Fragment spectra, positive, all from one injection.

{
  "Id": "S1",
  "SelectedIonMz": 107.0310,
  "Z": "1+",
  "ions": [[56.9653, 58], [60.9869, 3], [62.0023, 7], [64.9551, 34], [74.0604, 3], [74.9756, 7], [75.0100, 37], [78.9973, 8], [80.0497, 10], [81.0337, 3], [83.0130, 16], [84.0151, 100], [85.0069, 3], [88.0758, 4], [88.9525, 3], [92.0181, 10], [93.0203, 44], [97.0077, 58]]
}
No confident match or formula. Retention 227 s.

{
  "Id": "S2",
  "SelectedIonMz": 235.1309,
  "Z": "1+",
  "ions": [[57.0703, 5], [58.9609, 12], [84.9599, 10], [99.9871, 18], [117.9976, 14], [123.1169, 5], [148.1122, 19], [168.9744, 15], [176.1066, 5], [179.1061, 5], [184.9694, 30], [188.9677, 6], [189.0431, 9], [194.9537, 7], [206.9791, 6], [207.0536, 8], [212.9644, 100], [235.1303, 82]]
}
Tentative composition C12H20NaO3+. A better scan would help confirm this. Much of the strong signal is not assigned to this ion. Retention 229 s.

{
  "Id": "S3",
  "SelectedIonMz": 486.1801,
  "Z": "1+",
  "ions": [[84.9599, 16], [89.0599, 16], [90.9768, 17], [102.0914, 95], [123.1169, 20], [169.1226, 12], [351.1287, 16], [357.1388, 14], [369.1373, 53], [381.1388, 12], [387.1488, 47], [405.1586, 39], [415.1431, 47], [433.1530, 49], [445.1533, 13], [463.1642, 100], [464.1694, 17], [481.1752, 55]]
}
Losses from the precursor: C5H7NO3 to 357.1388. Small ions: 169.1226 C10H17O2+, 123.1169 C9H15+, 102.0914 C5H12NO+, 89.0599 C4H9O2+. Retention 230 s.

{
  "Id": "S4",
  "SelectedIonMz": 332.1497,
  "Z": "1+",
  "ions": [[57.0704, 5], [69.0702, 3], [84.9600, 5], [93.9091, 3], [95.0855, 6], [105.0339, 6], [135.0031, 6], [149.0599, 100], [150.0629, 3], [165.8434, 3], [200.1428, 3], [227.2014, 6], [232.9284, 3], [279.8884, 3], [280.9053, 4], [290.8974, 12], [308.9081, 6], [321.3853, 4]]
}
Likely Diethylene glycol dibenzoate, O=C(OCCOCCOC(=O)c1ccccc1)c1ccccc1 (C18H18O5, [M+NH4]+). A better scan would help confirm this. Retention 230 s.
Peak assignments: 57.0704: C4H9+; 95.0855: C7H11+; 105.0339: C7H5O+ benzoyl; 149.0599: C9H9O2+
Chance of each structure for C18H18O5 [M+NH4]+: Diethylene glycol dibenzoate, O=C(OCCOCCOC(=O)c1ccccc1)c1ccccc1, p=0.74; none of these, p=0.26

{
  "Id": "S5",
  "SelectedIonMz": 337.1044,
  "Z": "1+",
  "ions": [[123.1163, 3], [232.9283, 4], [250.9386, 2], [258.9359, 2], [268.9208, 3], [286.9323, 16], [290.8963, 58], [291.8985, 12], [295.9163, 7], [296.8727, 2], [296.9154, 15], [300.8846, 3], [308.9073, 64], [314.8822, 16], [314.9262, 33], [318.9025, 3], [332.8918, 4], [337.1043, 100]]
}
The ion is C18H18NaO5+. Another ion of the same compound would help confirm this. Much of the strong signal is not assigned to this ion. Retention 231 s.

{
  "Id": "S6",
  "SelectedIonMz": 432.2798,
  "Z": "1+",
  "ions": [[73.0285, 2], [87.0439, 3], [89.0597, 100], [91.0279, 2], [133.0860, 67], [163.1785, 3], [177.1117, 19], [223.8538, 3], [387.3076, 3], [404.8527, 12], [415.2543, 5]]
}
Likely Nonaethylene glycol, OCCOCCOCCOCCOCCOCCOCCOCCOCCO (C18H38O10, [M+NH4]+). Class: Organooxygen compounds. Retention 231 s.
Peak assignments: 89.0597: C4H9O2+; 133.0860: C6H13O3+; 177.1117: C8H17O4+; 415.2543: C18H39O10+ loss of NH3
Chance of each structure for C18H38O10 [M+NH4]+: Nonaethylene glycol, OCCOCCOCCOCCOCCOCCOCCOCCOCCO, p=0.87; none of these, p=0.13

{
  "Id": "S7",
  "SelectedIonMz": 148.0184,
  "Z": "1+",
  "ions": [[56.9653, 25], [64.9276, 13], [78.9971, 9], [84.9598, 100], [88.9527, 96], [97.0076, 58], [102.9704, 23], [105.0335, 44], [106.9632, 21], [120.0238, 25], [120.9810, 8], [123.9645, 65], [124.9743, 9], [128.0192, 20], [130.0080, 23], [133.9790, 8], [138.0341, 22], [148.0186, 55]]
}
Losses from the precursor: H2O to 130.0080, CO to 120.0238. Retention 232 s.

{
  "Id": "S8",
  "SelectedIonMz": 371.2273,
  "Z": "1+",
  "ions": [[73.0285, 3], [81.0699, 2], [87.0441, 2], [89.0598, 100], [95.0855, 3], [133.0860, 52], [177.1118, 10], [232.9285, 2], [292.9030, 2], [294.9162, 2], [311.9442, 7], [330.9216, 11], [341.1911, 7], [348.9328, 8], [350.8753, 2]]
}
Likely Octaethylene glycol, OCCOCCOCCOCCOCCOCCOCCOCCO (C16H34O9, [M+H]+). Class: Organooxygen compounds. Retention 232 s.
Peak assignments: 89.0598: C4H9O2+; 133.0860: C6H13O3+; 177.1118: C8H17O4+
Chance of each structure for C16H34O9 [M+H]+: Octaethylene glycol, OCCOCCOCCOCCOCCOCCOCCOCCO, p=0.88; none of these, p=0.12

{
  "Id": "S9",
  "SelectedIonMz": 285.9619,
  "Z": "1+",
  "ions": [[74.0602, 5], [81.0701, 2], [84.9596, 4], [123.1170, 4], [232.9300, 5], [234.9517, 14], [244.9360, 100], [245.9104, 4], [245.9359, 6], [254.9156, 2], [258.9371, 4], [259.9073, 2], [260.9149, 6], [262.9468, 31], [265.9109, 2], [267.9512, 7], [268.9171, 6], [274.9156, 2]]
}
Reads as inorganic or metal-containing ion. Retention 233 s.

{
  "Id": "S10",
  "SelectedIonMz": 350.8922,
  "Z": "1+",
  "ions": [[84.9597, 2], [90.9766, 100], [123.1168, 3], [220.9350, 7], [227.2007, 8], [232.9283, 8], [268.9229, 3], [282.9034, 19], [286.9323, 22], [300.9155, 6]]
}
Reads as inorganic or metal-containing ion. Retention 233 s.

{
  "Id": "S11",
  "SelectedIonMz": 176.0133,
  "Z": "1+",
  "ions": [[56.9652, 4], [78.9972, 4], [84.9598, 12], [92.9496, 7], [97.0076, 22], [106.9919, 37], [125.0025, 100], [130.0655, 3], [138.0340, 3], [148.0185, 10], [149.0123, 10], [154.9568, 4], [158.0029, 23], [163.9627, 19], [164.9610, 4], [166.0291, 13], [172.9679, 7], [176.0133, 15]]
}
Likely calcium adduct ion: CaC6H6N3O+. Retention 234 s.

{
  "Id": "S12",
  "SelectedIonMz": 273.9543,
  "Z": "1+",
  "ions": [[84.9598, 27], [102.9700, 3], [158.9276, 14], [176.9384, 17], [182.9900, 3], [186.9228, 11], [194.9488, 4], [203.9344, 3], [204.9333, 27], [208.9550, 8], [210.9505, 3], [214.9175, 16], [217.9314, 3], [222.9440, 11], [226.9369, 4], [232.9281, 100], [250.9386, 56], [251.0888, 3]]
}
Reads as inorganic or metal-containing ion. Retention 235 s.

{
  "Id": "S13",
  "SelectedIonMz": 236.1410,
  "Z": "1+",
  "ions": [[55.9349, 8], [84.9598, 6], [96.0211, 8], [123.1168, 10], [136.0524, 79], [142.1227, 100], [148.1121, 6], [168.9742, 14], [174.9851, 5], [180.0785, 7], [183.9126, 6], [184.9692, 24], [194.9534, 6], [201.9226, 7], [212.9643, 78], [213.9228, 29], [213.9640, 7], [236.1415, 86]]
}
Tentative composition C11H23ClNO2+. A better scan would help confirm this. Retention 235 s.
Peak assignments: 96.0211: C2H7ClNO+; 123.1168: C9H15+; 136.0524: C5H11ClNO+; 142.1227: C8H16NO+ loss of C3H7ClO; 180.0785: C7H15ClNO2+ loss of C4H8; 236.1415: C11H23ClNO2+ (precursor)
Chance of each structure for C11H22ClNO2 [M+H]+: CC1(C)CC(O)CC(C)(C)N1OCCCl (in silico), p=0.12; none of these, p=0.88

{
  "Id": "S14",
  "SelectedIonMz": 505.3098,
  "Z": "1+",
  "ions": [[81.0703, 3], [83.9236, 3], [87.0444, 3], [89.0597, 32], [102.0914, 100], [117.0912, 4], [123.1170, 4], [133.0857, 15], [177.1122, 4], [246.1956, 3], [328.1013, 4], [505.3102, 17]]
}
Small ions: 102.0914 C5H12NO+, 89.0597 C4H9O2+. Retention 235 s.

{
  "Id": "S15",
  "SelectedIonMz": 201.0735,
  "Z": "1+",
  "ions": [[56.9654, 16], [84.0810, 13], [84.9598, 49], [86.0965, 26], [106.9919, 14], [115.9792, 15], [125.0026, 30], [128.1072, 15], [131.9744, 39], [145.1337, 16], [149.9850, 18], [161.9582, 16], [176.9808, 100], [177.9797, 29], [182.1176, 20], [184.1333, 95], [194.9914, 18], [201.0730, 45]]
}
Unassigned. Retention 236 s.

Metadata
Instrument: Q Exactive
Study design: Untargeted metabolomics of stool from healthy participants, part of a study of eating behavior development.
Run type: blank
Method: C18 RP-UHPLC, Q Exactive, positive mode
Dataset: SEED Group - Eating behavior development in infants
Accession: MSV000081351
